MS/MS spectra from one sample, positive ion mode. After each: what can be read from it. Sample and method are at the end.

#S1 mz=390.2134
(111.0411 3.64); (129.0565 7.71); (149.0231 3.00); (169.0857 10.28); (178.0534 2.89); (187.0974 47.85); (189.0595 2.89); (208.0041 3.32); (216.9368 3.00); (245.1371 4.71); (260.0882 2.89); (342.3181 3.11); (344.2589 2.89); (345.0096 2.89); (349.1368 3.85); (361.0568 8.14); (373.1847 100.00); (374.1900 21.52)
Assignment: Tentative composition C18H32NO8+. This scan alone may not settle the call. Eluted at 314 s.

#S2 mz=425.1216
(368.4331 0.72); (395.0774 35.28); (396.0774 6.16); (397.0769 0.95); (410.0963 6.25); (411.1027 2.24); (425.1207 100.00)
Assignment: Composition C21H22NaO8+; not identified further. This scan alone may not settle the call. Eluted at 316 s.

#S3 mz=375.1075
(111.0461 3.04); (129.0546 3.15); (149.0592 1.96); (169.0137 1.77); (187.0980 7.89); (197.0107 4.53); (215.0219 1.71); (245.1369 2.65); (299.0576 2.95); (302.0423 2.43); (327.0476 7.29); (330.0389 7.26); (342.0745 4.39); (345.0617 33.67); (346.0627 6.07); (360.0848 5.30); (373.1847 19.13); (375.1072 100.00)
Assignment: Composition C19H19O8+; not identified further. This scan alone may not settle the call. Eluted at 316 s.

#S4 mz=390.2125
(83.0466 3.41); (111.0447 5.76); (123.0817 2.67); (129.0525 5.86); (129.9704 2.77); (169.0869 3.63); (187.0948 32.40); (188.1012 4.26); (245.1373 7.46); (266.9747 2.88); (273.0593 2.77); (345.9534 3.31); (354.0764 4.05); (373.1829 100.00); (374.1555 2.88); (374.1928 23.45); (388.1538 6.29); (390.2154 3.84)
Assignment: Tentative composition C19H28N5O4+. This scan alone may not settle the call. Eluted at 316 s.

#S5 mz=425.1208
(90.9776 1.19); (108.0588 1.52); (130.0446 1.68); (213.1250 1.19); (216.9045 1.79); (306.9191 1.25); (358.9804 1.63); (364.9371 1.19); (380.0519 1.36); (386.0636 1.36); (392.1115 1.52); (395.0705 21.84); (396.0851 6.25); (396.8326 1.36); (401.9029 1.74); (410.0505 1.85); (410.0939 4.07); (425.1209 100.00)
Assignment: Likely formula C21H22O8 ([M+Na]+, ion C21H22NaO8+). Eluted at 317 s.

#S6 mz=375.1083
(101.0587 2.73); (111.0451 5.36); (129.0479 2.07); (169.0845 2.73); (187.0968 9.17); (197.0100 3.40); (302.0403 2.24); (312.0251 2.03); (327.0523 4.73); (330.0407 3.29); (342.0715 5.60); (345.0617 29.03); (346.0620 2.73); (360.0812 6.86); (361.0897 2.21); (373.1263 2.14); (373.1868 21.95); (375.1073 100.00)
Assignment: Composition C19H19O8+; not identified further. This scan alone may not settle the call. Eluted at 318 s.

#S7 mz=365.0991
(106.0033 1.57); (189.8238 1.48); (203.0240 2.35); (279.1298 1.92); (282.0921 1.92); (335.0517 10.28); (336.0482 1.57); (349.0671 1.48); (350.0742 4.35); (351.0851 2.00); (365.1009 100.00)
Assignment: Tentative composition C19H18NaO6+. This scan alone may not settle the call. Eluted at 318 s.

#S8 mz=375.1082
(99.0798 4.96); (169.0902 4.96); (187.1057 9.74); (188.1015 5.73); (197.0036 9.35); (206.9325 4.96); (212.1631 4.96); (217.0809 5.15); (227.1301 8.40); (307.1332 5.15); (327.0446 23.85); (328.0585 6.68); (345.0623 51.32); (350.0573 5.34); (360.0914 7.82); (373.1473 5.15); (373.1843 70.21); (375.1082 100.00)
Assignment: Fragment formulas: 345.0623 C17H13O8+, 99.0798 C6H11O+. Tentative composition C19H19O8+. Eluted at 320 s.

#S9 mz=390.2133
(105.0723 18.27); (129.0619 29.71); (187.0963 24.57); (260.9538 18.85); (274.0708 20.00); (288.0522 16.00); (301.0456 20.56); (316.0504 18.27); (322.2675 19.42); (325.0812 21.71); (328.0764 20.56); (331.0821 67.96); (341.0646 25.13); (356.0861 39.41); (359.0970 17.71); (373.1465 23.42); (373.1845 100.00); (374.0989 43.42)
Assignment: Tentative composition C19H28N5O4+. This scan alone may not settle the call. Eluted at 320 s.

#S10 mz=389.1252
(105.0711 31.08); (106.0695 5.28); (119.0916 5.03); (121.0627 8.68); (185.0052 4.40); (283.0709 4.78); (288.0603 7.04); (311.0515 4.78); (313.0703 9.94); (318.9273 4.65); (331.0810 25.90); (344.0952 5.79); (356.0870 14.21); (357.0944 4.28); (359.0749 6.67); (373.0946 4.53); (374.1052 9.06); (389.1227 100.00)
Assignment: Composition C20H21O8+; not identified further. This scan alone may not settle the call. Eluted at 322 s.

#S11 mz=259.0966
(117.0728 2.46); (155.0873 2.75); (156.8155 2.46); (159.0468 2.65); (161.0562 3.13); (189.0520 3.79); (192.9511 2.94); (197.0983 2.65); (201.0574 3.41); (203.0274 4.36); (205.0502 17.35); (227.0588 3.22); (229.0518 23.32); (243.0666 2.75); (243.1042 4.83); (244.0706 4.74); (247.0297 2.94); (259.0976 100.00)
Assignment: Fragments: 243.0666 C14H11O4+, 205.0502 C11H9O4+. Tentative composition C15H15O4+. Eluted at 323 s.

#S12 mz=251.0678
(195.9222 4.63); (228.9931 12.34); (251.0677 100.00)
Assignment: Composition C14H12NaO3+; not identified further. Another ion of the same compound would help confirm this. Eluted at 324 s.

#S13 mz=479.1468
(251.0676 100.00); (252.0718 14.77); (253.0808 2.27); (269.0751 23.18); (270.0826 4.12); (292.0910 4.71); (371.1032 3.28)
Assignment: Tentative composition C28H24NaO6+. This scan alone may not settle the call. Confidence 0.90. Eluted at 324 s.

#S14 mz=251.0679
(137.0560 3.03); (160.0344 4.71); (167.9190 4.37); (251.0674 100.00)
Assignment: Tentative composition C14H12NaO3+. This scan alone may not settle the call. Eluted at 325 s.

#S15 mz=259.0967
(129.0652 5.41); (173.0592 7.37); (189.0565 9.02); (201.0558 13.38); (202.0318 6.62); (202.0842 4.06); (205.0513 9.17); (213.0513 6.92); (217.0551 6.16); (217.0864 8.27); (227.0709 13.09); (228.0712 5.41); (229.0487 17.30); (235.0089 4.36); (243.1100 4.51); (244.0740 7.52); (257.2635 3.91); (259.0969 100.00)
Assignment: Losses from the precursor: CH4O to 227.0709, C2H2O to 217.0864. Assigned ions: 227.0709 C14H11O3+, 217.0864 C13H13O3+, 201.0558 C12H9O3+, 173.0592 C11H9O2+. Composition C15H15O4+; not identified further. Eluted at 325 s.

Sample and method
Source: Citrus sinensis
Mass spectrometer: maXis 4G
Preparation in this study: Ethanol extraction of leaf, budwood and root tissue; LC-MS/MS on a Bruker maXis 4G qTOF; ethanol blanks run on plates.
Material: Leaf
Disease rating: 2.5
Extract: ethanol
Strain: Valencia scion
Setting: orchard grove
Genotype: rootstock Swingle
Dataset: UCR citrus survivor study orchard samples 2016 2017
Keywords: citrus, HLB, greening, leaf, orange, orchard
